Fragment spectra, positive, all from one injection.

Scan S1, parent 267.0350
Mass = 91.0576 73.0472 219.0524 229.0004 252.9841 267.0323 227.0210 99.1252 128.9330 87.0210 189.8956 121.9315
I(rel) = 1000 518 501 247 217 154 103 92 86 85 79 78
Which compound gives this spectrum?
Reads as metal adduct ion. A better scan would help confirm this. Estimated probability 0.95. RT 0.1 min.

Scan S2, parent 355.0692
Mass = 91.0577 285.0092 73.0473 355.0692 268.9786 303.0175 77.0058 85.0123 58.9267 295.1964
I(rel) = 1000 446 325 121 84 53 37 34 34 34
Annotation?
Reads as siloxane background ion. Estimated probability 0.95. RT 0.1 min.

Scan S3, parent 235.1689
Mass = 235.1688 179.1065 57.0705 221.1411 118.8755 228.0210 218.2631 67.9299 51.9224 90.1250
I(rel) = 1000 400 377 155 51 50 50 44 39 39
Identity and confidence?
Tentatively 3,5-Ditert-butyl-4-hydroxybenzaldehyde, CC(C)(C)c1cc(C=O)cc(C(C)(C)C)c1O or a related isomer (C15H22O2, [M+H]+). Estimated probability 0.66. RT 0.1 min.
Chance of each structure for C15H22O2 [M+H]+: 0.49 3,5-Ditert-butyl-4-hydroxybenzaldehyde, CC(C)(C)c1cc(C=O)cc(C(C)(C)C)c1O; 0.07 3,5-Di-tert-butylsalicylaldehyde, CC(C)(C)c1cc(C=O)c(O)c(C(C)(C)C)c1; 0.44 something else
Peaks: 235.1688: precursor; 179.1065: C11H15O2+ loss of C4H8; 57.0705: C4H9+ loss of C11H14O2

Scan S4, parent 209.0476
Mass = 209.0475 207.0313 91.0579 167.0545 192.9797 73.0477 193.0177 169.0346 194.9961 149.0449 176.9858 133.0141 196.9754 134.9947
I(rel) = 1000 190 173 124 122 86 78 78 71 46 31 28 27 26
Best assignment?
Reads as siloxane background ion. Estimated probability 0.95. RT 0.1 min.

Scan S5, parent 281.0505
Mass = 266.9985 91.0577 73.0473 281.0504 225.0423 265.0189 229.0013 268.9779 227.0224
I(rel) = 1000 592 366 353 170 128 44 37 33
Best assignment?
Reads as siloxane background ion. Estimated probability 0.95. RT 0.1 min.

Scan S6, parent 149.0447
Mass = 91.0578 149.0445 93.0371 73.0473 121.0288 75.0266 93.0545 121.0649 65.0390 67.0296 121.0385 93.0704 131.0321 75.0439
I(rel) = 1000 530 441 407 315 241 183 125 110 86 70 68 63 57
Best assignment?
Low-mass fragments fit 93.0545 C3H9O3+, 75.0439 C3H7O2+, 67.0296 C3H3N2+. RT 0.1 min.

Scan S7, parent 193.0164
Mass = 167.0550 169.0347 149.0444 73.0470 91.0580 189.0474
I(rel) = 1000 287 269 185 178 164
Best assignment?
Reads as siloxane background ion. Estimated probability 0.95. RT 0.2 min.

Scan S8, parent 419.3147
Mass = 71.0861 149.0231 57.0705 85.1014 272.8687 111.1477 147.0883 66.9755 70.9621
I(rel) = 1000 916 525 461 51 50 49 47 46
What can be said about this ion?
Likely formula C26H42O4 ([M+H]+, ion C26H43O4+). Estimated probability 0.97. RT 0.2 min.
Chance of each structure for C26H42O4 [M+H]+: 0.30 Diisononyl phthalate, CC(C)CCCCCCOC(=O)c1ccccc1C(=O)OCCCCCCC(C)C; 0.05 Bis(3,5,5-trimethylhexyl) phthalate, CC(CCOC(=O)c1ccccc1C(=O)OCCC(C)CC(C)(C)C)CC(C)(C)C; 0.03 bis(2,4-dimethylheptyl) benzene-1,2-dicarboxylate, CCCC(C)CC(C)COC(=O)c1ccccc1C(=O)OCC(C)CC(C)CCC; 0.62 something else
Peaks: 149.0231: C8H5O3+; 85.1014: C6H13+; 71.0861: C5H11+; 57.0705: C4H9+

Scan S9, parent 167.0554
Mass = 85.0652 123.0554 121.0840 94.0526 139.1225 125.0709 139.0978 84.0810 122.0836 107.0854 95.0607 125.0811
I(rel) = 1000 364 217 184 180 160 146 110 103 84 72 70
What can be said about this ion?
Low-mass fragments fit 123.0554 C6H7N2O+, 95.0607 C5H7N2+. RT 0.2 min.

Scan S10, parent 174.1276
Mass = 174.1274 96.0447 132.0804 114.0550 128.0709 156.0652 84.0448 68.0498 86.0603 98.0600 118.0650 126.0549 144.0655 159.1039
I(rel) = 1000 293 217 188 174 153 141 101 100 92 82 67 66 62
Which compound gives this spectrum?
Ion formula probably C12H16N+. RT 0.2 min.

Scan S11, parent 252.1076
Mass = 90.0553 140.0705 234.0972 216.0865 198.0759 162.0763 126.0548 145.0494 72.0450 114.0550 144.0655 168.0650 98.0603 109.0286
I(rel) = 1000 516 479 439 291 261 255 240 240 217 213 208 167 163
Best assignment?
[M+H]+ of C9H17NO7; best candidate, uncertain: CC(NC(C=O)C(O)C(O)C(O)CO)C(=O)O. Estimated probability 0.54. RT 0.3 min.
Chance of each structure for C9H17NO7 [M+H]+: 0.54 CC(NC(C=O)C(O)C(O)C(O)CO)C(=O)O; 0.12 CC(OC(C(N)C=O)C(O)C(O)CO)C(=O)O; 0.03 Muramic acid, CC(OC1C(N)C(O)OC(CO)C1O)C(=O)O; 0.31 something else
Peaks: 234.0972: C9H16NO6+ loss of H2O; 216.0865: C9H14NO5+ loss of 2 H2O; 198.0759: C9H12NO4+ loss of 3 H2O; 168.0650: C8H10NO3+ loss of CH8O4; 162.0763: C6H12NO4+ loss of C3H6O3; 145.0494: C6H9O4+ loss of C3H9NO3; 144.0655: C6H10NO3+ loss of C3H8O4; 140.0705: C7H10NO2+ loss of C2H8O5; 126.0548: C6H8NO2+ loss of C3H10O5; 114.0550: C5H8NO2+ loss of C4H10O5; 109.0286: C6H5O2+ loss of C3H13NO5; 98.0603: C5H8NO+ loss of C4H10O6; 90.0553: C3H8NO2+ loss of C6H10O5; 72.0450: C3H6NO+ loss of C6H12O6

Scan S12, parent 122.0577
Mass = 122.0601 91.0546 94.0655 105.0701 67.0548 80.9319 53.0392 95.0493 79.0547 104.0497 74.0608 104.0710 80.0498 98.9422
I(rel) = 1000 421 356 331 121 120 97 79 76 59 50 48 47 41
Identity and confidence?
Likely formula C7H7NO ([M+H]+, ion C7H8NO+). RT 0.3 min.

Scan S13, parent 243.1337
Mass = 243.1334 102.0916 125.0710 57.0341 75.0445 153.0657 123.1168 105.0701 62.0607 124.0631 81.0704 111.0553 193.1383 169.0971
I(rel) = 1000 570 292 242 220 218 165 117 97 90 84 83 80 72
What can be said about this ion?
Likely formula C11H18N2O4 ([M+H]+, ion C11H19N2O4+). Estimated probability 0.76. RT 0.3 min.
Peaks: 243.1334: precursor; 169.0971: C8H13N2O2+ loss of C3H6O2; 153.0657: C7H9N2O2+ loss of C4H10O2; 125.0710: C6H9N2O+ loss of C5H10O3; 124.0631: C6H8N2O+•; 123.1168: C9H15+ loss of C2H4N2O4; 111.0553: C5H7N2O+ loss of C6H12O3; 105.0701: C8H9+ loss of C3H10N2O4; 102.0916: C5H12NO+ loss of C6H7NO3; 81.0704: C6H9+ loss of C5H10N2O4; 75.0445: C3H7O2+ loss of C8H12N2O2; 62.0607: C2H8NO+ loss of C9H11NO3; 57.0341: C3H5O+ loss of C8H14N2O3

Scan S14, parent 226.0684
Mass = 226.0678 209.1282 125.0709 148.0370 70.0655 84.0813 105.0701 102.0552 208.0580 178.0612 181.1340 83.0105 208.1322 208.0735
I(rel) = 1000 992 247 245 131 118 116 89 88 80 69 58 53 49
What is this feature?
Low-mass fragments fit 102.0552 C4H8NO2+, 84.0813 C5H10N+, 70.0655 C4H8N+. RT 0.3 min.

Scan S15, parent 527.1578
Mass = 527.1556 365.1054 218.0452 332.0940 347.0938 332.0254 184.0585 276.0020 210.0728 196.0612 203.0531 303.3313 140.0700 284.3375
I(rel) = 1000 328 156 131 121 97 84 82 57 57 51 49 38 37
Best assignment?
Mass differences fit C6H10O5 to 365.1054, C12H20O10 to 203.0531. RT 0.3 min.

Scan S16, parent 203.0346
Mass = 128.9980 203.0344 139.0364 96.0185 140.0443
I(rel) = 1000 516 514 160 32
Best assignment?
Likely formula C6H12O4S ([M+Na]+, ion C6H12NaO4S+). This ion alone may not settle the call. Estimated probability 0.72. RT 0.3 min.
Peaks: 203.0344: precursor; 139.0364: C5H8NaO3+ loss of CH4OS; 128.9980: C3H6NaO2S+ loss of C3H6O2

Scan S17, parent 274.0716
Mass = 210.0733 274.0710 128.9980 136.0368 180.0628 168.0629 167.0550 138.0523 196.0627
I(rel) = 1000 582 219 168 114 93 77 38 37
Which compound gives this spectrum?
Ion formula probably C9H17NNaO5S+. Estimated probability 0.51. RT 0.3 min.
Peaks: 274.0710: precursor; 210.0733: C8H13NNaO4+ loss of CH4OS; 180.0628: C7H11NNaO3+ loss of C2H6O2S; 168.0629: C6H11NNaO3+ loss of C3H6O2S; 136.0368: C5H7NNaO2+ loss of C4H10O3S; 128.9980: C3H6NaO2S+ loss of C6H11NO3

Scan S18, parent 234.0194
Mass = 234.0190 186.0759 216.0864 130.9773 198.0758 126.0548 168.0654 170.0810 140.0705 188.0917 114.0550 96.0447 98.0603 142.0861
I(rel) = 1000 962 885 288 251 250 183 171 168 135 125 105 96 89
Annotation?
Low-mass fragments fit 114.0550 C5H8NO2+, 98.0603 C5H8NO+, 96.0447 C5H6NO+. RT 0.3 min.

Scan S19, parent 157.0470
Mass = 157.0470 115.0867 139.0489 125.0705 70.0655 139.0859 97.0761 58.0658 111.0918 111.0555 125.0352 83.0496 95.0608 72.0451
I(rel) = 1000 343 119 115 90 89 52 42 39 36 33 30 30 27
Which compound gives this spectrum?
Low-mass fragments fit 125.0352 C5H5N2O2+, 111.0555 C5H7N2O+. RT 0.3 min.

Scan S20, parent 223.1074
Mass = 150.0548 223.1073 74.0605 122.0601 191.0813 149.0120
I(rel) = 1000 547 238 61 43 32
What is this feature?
Likely formula C11H14N2O3 ([M+H]+, ion C11H15N2O3+). Estimated probability 0.76. RT 0.3 min.
Peaks: 223.1073: precursor; 191.0813: C10H11N2O2+ loss of CH4O; 150.0548: C8H8NO2+ loss of C3H7NO; 122.0601: C7H8NO+ loss of C4H7NO2; 74.0605: C3H8NO+ loss of C8H7NO2

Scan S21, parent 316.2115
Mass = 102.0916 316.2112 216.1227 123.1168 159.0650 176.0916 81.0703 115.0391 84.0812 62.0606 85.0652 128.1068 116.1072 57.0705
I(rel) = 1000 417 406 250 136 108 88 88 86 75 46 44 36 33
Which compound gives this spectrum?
Tentatively COC(=O)CCC(=O)OCCN1C(C)(C)CC(O)CC1(C)C or a related isomer (C16H29NO5, [M+H]+). Estimated probability 0.52. RT 0.3 min.
Chance of each structure for C16H29NO5 [M+H]+: 0.32 COC(=O)CCC(=O)OCCN1C(C)(C)CC(O)CC1(C)C; 0.06 C=C(CC(=O)OC)OOCCN1C(C)(C)CC(O)CC1(C)C; 0.05 COC(=O)CCC(=O)OCCN1C(C)(C)CCC(O)C1(C)C; 0.03 COC(=O)CCC(=O)OC1CC(C)(C)N(CCO)C(C)(C)C1 (in silico); 0.54 something else
Peaks: 316.2112: precursor; 216.1227: C10H18NO4+ loss of C6H12O; 176.0916: C7H14NO4+ loss of C9H16O; 159.0650: C7H11O4+ loss of C9H19NO; 128.1068: C7H14NO+ loss of C9H16O4; 123.1168: C9H15+ loss of C7H15NO5; 115.0391: C5H7O3+; 102.0916: C5H12NO+; 85.0652: C5H9O+; 84.0812: C5H10N+; 81.0703: C6H9+; 62.0606: C2H8NO+

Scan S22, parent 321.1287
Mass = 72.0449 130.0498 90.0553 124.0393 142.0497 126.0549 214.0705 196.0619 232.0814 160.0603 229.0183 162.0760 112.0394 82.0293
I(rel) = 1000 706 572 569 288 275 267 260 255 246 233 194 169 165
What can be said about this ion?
Likely formula C12H20N2O8 ([M+H]+, ion C12H21N2O8+). Estimated probability 0.78. RT 0.3 min.
Peaks: 232.0814: C9H14NO6+ loss of C3H7NO2; 214.0705: C9H12NO5+ loss of C3H9NO3; 162.0760: C6H12NO4+ loss of C6H9NO4; 160.0603: C6H10NO4+ loss of C6H11NO4; 142.0497: C6H8NO3+ loss of C6H13NO5; 130.0498: C5H8NO3+ loss of C7H13NO5; 126.0549: C6H8NO2+ loss of C6H13NO6; 124.0393: C6H6NO2+ loss of C6H15NO6; 112.0394: C5H6NO2+; 90.0553: C3H8NO2+; 82.0293: C4H4NO+; 72.0449: C3H6NO+

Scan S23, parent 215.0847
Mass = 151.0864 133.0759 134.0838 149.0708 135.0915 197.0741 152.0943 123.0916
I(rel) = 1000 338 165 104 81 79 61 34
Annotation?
Ion formula probably C9H15N2O2S+. Estimated probability 0.65. RT 0.3 min.
Peaks: 197.0741: C9H13N2OS+ loss of H2O; 151.0864: C8H11N2O+ loss of CH4OS; 149.0708: C8H9N2O+ loss of CH6OS; 135.0915: C8H11N2+ loss of CH4O2S; 134.0838: C8H10N2+•; 133.0759: C8H9N2+ loss of CH6O2S

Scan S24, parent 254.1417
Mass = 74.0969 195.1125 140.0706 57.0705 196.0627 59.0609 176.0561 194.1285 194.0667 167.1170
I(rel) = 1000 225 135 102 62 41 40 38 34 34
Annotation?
Formula candidates: C10H24NO4S+, score 0.10. Low-mass fragments fit 74.0969 C4H12N+. RT 0.3 min.

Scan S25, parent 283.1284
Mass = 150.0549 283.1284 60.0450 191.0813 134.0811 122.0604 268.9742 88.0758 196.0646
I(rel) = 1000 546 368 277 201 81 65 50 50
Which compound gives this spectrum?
Ion formula probably C13H19N2O5+. Estimated probability 0.51. RT 0.3 min.
Peaks: 283.1284: precursor; 191.0813: C10H11N2O2+ loss of C3H8O3; 150.0549: C8H8NO2+ loss of C5H11NO3; 134.0811: C5H12NO3+ loss of C8H7NO2; 122.0604: C7H8NO+ loss of C6H11NO4; 88.0758: C4H10NO+ loss of C9H9NO4; 60.0450: C2H6NO+

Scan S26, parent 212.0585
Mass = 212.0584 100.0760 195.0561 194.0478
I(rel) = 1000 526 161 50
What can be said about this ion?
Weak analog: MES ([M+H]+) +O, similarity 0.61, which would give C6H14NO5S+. Formula candidates: C6H14NO5S+, score 0.83; C9H11ClN3O+, score 0.16. The first would be C6H13NO5S as [M+H]+. Assuming C6H14NO5S+: peaks explained: 194.0478 C6H12NO4S+, 100.0760 C5H10NO+. RT 0.3 min.

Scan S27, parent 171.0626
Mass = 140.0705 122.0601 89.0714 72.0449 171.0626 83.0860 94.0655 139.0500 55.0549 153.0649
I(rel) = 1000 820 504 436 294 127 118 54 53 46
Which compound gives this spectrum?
Ion formula probably C6H12NaO4+. The call may need more than this one scan. Much of the strong signal is not assigned to this ion. RT 0.3 min.

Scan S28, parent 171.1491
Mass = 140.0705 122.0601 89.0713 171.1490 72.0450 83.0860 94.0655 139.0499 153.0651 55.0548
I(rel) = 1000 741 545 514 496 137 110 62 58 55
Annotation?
Likely formula C9H18N2O ([M+H]+, ion C9H19N2O+). RT 0.3 min.

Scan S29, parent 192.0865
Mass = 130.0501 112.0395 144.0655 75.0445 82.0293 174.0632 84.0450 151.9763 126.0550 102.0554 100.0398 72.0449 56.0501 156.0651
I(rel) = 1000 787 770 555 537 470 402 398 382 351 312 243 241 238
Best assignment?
Likely formula C7H13NO5 ([M+H]+, ion C7H14NO5+). Estimated probability 0.82. RT 0.3 min.
Peaks: 156.0651: C7H10NO3+ loss of 2 H2O; 144.0655: C6H10NO3+ loss of CH4O2; 130.0501: C5H8NO3+ loss of C2H6O2; 126.0550: C6H8NO2+ loss of CH6O3; 112.0395: C5H6NO2+ loss of C2H8O3; 102.0554: C4H8NO2+ loss of C3H6O3; 100.0398: C4H6NO2+ loss of C3H8O3; 84.0450: C4H6NO+ loss of C3H8O4; 82.0293: C4H4NO+ loss of C3H10O4; 75.0445: C3H7O2+ loss of C4H7NO3; 72.0449: C3H6NO+ loss of C4H8O4; 56.0501: C3H6N+ loss of C4H8O5

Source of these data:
Source: Streptomyces sp.
MS platform: Q Exactive HF
Title: Tuebingen Natural Product discover Class
Tags: Natural compounds, Streptomyces
